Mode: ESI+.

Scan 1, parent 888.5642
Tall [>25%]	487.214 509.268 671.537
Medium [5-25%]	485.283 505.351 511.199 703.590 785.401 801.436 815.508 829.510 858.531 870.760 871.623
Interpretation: Ion formula probably C48H84NNaO10P+. Eluted at 37.0 min.

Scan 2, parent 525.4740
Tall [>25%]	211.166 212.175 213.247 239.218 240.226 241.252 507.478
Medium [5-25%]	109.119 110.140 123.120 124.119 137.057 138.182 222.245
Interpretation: Ion formula probably C33H63O4+. What was isolated is the M+2 isotope of that ion. Eluted at 40.9 min.

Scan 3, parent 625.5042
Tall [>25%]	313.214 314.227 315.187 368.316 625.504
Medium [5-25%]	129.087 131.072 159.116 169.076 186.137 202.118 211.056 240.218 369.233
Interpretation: Fragments with one fitting formula: 159.116 C12H15+. Eluted at 41.0 min.

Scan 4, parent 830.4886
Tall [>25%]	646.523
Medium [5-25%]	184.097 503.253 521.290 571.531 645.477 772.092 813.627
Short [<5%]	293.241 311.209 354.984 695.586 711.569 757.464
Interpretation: Ion formula probably C46H73NO10P+. A better scan would help confirm this. Eluted at 34.3 min.

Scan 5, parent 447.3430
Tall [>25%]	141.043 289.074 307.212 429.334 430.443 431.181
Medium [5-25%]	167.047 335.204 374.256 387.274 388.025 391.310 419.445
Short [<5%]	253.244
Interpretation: Ion formula probably C28H47O4+. Some main peaks are unassigned, so the spectrum may be mixed. Eluted at 31.9 min.

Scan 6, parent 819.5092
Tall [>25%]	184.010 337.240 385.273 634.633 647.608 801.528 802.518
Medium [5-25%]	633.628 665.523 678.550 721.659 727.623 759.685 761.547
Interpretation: Ion formula probably C46H76O10P+. Some main peaks are unassigned, so the spectrum may be mixed. Eluted at 32.7 min.

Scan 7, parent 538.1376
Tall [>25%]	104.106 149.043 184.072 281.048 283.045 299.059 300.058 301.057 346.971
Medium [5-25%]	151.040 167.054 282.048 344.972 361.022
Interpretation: Fragments with one fitting formula: 149.043 C5H9O5+, 104.106 C5H14NO+. Possible markers: 104.106 (choline). Eluted at 35.4 min.

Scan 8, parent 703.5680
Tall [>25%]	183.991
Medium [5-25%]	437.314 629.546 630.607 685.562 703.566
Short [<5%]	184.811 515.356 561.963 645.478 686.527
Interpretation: Ion formula probably C39H80N2O6P+. Estimated probability 0.70. Eluted at 29.9 min.
Peaks: 183.991: C7H5O4P+•; 703.566: precursor

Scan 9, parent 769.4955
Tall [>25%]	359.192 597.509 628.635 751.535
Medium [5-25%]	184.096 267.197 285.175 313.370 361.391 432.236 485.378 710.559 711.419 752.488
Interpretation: Ion formula probably C42H74O10P+. A better scan would help confirm this. Some main peaks are unassigned, so the spectrum may be mixed. Eluted at 35.2 min.

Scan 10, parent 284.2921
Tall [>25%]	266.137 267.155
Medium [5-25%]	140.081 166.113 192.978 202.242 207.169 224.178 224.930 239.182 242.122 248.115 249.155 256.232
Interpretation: Ion formula probably C18H38NO+. Some main peaks are unassigned, so the spectrum may be mixed. Eluted at 30.6 min.

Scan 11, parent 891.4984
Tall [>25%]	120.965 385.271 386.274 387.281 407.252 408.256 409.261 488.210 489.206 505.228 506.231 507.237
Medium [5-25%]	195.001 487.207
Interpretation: No annotation. Eluted at 33.6 min.

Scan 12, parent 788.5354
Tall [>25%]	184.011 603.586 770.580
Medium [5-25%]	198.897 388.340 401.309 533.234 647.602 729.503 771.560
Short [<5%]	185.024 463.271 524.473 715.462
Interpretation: Ion formula probably C42H79NO10P+. Estimated probability 0.56. Eluted at 39.7 min.
Peaks: 388.340: C22H46NO4+; 729.503: C40H74O9P+ (loss of C2H5NO)

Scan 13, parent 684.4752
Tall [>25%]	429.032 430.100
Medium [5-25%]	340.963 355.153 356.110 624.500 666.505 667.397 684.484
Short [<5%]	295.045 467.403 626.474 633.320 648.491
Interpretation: Likely siloxane background ion. A better scan would help confirm this. Estimated probability 0.93. Eluted at 33.0 min.

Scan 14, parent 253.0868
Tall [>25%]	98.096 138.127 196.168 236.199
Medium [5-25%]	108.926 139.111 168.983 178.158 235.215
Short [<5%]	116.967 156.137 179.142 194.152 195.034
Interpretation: Fragments with one fitting formula: 139.111 C9H15O+. Eluted at 34.6 min.

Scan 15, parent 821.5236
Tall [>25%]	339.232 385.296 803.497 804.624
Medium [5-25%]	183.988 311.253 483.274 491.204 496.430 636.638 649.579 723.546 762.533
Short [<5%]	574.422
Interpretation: Ion formula probably C46H78O10P+. A better scan would help confirm this. Eluted at 39.3 min.

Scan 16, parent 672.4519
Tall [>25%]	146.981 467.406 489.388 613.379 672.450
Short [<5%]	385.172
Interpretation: Ion C34H68NNaO8P+, likely [M+Na]+ of C34H68NO8P; structure open. Likely class: Glycerophospholipids. Estimated probability 0.88. Eluted at 37.3 min.
Peaks: 146.981: C2H5NaO4P+; 467.406: C29H55O4+; 489.388: C29H54NaO4+ (loss of C5H14NO4P); 613.379: C31H59NaO8P+ (loss of C3H9N); 672.450: precursor

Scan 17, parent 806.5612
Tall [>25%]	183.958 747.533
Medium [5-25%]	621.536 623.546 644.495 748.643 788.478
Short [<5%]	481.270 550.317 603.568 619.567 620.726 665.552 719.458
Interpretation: Ion formula probably C46H81NO8P+. Some main peaks are unassigned, so the spectrum may be mixed. Eluted at 30.4 min.

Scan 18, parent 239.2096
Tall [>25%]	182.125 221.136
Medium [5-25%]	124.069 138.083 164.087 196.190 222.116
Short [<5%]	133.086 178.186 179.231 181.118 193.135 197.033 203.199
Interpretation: Composition C14H27N2O+; not identified further. A better scan would help confirm this. Some main peaks are unassigned, so the spectrum may be mixed. Eluted at 32.3 min.

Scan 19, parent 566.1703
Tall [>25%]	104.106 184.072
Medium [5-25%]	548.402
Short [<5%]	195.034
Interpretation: Fragments with one fitting formula: 104.106 C5H14NO+. Possible markers: 104.106 (choline). Eluted at 33.2 min.

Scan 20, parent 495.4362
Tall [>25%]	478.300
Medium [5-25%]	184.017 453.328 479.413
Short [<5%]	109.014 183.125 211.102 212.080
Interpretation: Ion formula probably C31H59O4+. A better scan would help confirm this. Some main peaks are unassigned, so the spectrum may be mixed. Eluted at 33.0 min.

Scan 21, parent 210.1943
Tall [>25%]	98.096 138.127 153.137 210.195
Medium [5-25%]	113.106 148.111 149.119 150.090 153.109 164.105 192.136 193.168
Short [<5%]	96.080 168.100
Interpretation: Ion C12H24N3+, likely [M+H]+ of C12H23N3; structure open. Estimated probability 0.85. Eluted at 36.9 min.
Peaks: 96.080: C6H10N+ (loss of C6H14N2); 98.096: C6H12N+ (loss of C6H12N2); 113.106: C6H13N2+ (loss of C6H11N); 138.127: C9H16N+ (loss of C3H8N2); 149.119: C10H15N+•; 153.137: C9H17N2+ (loss of C3H7N); 193.168: C12H21N2+ (loss of NH3); 210.195: precursor

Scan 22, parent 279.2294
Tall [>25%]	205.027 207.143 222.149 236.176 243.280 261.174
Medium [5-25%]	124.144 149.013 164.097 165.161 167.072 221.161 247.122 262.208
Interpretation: Ion formula probably C18H31O2+. A better scan would help confirm this. Some main peaks are unassigned, so the spectrum may be mixed. Eluted at 32.8 min.

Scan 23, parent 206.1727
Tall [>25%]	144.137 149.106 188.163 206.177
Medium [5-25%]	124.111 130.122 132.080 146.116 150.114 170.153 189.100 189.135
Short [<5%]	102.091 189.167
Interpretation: Losses from the precursor: H2O to 188.163, 2 H2O to 170.153. Fragments with one fitting formula: 146.116 C7H16NO2+, 144.137 C8H18NO+, 130.122 C7H16NO+. Eluted at 40.6 min.

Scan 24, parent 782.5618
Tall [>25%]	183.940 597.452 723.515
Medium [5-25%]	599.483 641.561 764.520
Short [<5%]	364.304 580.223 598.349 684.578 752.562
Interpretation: Ion formula probably C44H81NO8P+. Eluted at 37.5 min.

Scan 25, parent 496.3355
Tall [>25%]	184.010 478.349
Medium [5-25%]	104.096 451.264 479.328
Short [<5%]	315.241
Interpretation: Composition C24H51NO7P+; not identified further. A better scan would help confirm this. Some main peaks are unassigned, so the spectrum may be mixed. Eluted at 31.7 min.

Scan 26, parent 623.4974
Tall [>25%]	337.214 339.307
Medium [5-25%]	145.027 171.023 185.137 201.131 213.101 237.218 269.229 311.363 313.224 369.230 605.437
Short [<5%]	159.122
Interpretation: Composition C41H67O4+; not identified further. A better scan would help confirm this. Eluted at 39.1 min.

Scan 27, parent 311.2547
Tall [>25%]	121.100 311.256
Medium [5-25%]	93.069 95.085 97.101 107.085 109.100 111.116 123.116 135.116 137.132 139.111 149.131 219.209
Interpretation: Composition C19H35O3+; not identified further. Estimated probability 1.00. Eluted at 39.0 min.
Peaks: 93.069: C7H9+; 95.085: C7H11+; 97.101: C7H13+; 107.085: C8H11+; 109.100: C8H13+; 111.116: C8H15+; 121.100: C9H13+ (loss of C10H22O3); 123.116: C9H15+ (loss of C10H20O3); 135.116: C10H15+ (loss of C9H20O3); 137.132: C10H17+ (loss of C9H18O3); 139.111: C9H15O+ (loss of C10H20O2); 149.131: C11H17+ (loss of C8H18O3); 219.209: C16H27+ (loss of C3H8O3); 311.256: precursor

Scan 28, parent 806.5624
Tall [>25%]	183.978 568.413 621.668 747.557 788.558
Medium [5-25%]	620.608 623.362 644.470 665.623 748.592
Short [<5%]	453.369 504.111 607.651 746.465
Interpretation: Ion formula probably C46H81NO8P+. Eluted at 32.0 min.

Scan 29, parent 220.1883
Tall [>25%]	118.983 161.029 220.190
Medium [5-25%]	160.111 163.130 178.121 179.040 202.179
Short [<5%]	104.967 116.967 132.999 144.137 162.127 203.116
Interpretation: Losses from the precursor: H2O to 202.179. Fragments with one fitting formula: 144.137 C8H18NO+. Eluted at 40.5 min.

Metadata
Sample origin: Mus musculus
Study design: Lipidomics of mouse lungs during normal postnatal development, comparing post-natal day 7, day 14 and adult animals. Lipid fractions from a modified Folch extraction were analysed by LC-MS/MS.
Material: lung
Method: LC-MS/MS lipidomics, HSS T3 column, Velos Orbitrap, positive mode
Strain: C57BL/6J
Data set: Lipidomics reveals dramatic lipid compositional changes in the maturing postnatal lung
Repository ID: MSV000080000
